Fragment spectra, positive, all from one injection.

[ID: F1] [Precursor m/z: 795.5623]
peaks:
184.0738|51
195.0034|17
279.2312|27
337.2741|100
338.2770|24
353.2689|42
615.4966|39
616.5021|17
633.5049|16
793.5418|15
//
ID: Neutral losses: C6H12O6 to 615.4966. Observed at 10.1 min.

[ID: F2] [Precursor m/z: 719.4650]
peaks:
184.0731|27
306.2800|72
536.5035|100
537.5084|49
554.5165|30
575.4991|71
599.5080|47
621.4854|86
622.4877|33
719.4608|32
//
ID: Tentative composition C39H69NaO8P+. This ion alone may not settle the call. Observed at 10.0 min.

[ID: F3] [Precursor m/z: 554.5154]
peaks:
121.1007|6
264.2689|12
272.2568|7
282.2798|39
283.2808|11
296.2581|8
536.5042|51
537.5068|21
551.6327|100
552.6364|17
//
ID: Ion formula C34H68NO4+; adduct and structure open. Some main peaks are unassigned, so the spectrum may be mixed. Observed at 10.1 min.

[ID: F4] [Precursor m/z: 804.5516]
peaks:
146.9818|81 C2H5NaO4P+
184.0736|31
599.5018|14
621.4857|74
622.4872|27
633.5016|42 C39H70O4P+
634.5093|13
745.4752|57
746.4835|27
804.5497|100 C44H80NNaO8P+ precursor
//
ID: A weak lead: PC 36:4, C44H80NO8P, [M+Na]+. Confidence 0.59. Observed at 10.0 min.

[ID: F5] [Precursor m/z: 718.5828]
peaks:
266.2844|19 C18H36N+
272.2595|12 C16H34NO2+
284.2955|22 C18H38NO+
306.2816|15
520.5109|7 C34H66NO2+
538.5198|100 C34H68NO3+
539.5238|35
540.5276|7
556.5300|23 C34H70NO4+
557.5336|9
//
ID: Probably HexCer 34:0;O3, C40H79NO9, as [M+H]+. Confidence 0.76. Observed at 10.5 min.

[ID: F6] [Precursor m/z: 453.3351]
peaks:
138.1249|3
166.1223|4
187.0368|100 C9H8NaO3+
188.0403|13
205.0478|3
270.3176|9
453.3356|14 C28H46NaO3+ precursor
//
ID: Tentative composition C28H46NaO3+. This ion alone may not settle the call. Confidence 0.70. Observed at 10.7 min.

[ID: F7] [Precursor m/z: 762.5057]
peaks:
120.9657|14
184.0732|60
195.0044|6
337.2749|17 C21H37O3+
426.2384|16 C20H38NNaO5P+
427.2419|4
439.2227|6 C21H37NaO6P+
457.2318|100 C21H39NaO7P+
458.2353|26
762.5043|13 C41H74NNaO8P+ precursor
//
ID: Ion formula C41H74NNaO8P+; adduct and structure open. Likely class: Glycerophospholipids. Confidence 0.93. Observed at 10.0 min.

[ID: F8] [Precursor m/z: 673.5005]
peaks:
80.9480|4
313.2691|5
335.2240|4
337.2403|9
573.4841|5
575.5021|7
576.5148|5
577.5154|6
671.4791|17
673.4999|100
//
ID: Tentative composition C39H70NaO7+. A better scan would help confirm this. Observed at 10.1 min.

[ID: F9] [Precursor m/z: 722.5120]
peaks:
306.2791|100 C20H36NO+
307.2827|39
577.5203|6 C37H69O4+
578.5250|21
579.5253|7
599.5046|12 C39H67O4+
621.4858|17
622.4952|9 C37H69NO4P+
719.4947|13
720.0012|9
//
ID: Probably PE 36:4, C41H74NO8P, as [M+H-H2O]+. Confidence 0.74. Observed at 10.5 min.

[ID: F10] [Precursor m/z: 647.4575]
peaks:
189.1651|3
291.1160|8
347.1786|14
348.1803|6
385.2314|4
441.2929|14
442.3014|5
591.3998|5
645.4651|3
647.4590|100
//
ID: Ion formula C42H64O3P+; adduct and structure open. A better scan would help confirm this. Observed at 10.4 min.

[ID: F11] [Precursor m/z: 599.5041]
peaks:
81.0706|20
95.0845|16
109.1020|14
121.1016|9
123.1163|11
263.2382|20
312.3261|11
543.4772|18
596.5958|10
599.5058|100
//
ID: Ion formula C39H67O4+; adduct and structure open. Observed at 10.3 min.

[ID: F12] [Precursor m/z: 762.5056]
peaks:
120.9659|8
184.0740|9
195.0033|6 C3H9NaO6P+
337.2757|11
426.2384|11 C20H38NNaO5P+
439.2206|5
457.2328|100 C21H39NaO7P+
458.2366|23
459.2402|6
762.5046|13 C41H74NNaO8P+ precursor
//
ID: Likely formula C41H74NO8P ([M+Na]+, ion C41H74NNaO8P+). Likely class: Glycerophospholipids. Confidence 0.93. Observed at 10.4 min.
Ranked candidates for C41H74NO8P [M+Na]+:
LNAPE 18:2/N-18:2, CCCCCC=CCC=CCCCCCCCC(=O)NCCOP(=O)(O)OCC(O)COC(=O)CCCCCCCC=CCC=CCCCCC: 0.30
none of these: 0.70

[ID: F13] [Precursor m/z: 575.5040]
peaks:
81.0703|18 C6H9+
95.0862|19 C7H11+
109.1013|18 C8H13+
137.1328|12 C10H17+
239.2374|13 C16H31O+
263.2369|31 C18H31O+
282.2803|12
296.2563|21
324.2980|12
575.5051|100
//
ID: Likely formula C37H68O5 ([M+H-H2O]+, ion C37H67O4+). Confidence 0.74. Observed at 10.6 min.

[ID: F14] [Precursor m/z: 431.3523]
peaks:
137.0600|14 C8H9O2+
151.0759|39 C9H11O2+
165.0547|18 C9H9O3+
165.0909|47 C10H13O2+
167.0699|100 C9H11O3+
168.0744|20
189.0922|15 C12H13O2+
193.0860|25 C11H13O3+
207.1017|21 C12H15O3+
431.3539|19 C28H47O3+ precursor
//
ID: Likely formula C28H46O3 ([M+H]+, ion C28H47O3+). Confidence 0.71. Observed at 10.7 min.
Ranked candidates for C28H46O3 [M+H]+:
CC1=C(C)C2=C(CCC(C)(CCCC(C)CCCC(C)CCCC(C)C)O2)C(=O)C1=O: 0.11
CC(=CCC1=C(O)C(C)=C(C)C(=O)C1=O)CCCC(C)CCCC(C)CCCC(C)C: 0.06
Cc1c(O)cc2c(c1C)OC(C)(CCCC(C)CCCC(C)CCCC(C)C)CC2=O: 0.05
Cc1c(O)cc2c(c1C=O)OC(C)(CCCC(C)CCCC(C)CCCC(C)C)CC2: 0.03
none of these: 0.75

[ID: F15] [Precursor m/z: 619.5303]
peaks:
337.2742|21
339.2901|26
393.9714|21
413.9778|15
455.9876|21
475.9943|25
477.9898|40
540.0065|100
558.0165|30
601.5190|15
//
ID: Tentative composition C39H71O5+. Some main peaks are unassigned, so the spectrum may be mixed. Observed at 10.6 min.

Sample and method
Source given for the study: food metagenome
MS platform: maXis
Preparation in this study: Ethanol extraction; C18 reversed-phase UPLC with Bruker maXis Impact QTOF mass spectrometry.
Extract: ethanol
Method: C18 RP-UPLC, Bruker maXis Impact QTOF
Material: food
Data set: ONR - Human Diet - QTOF
Tags: food
MassIVE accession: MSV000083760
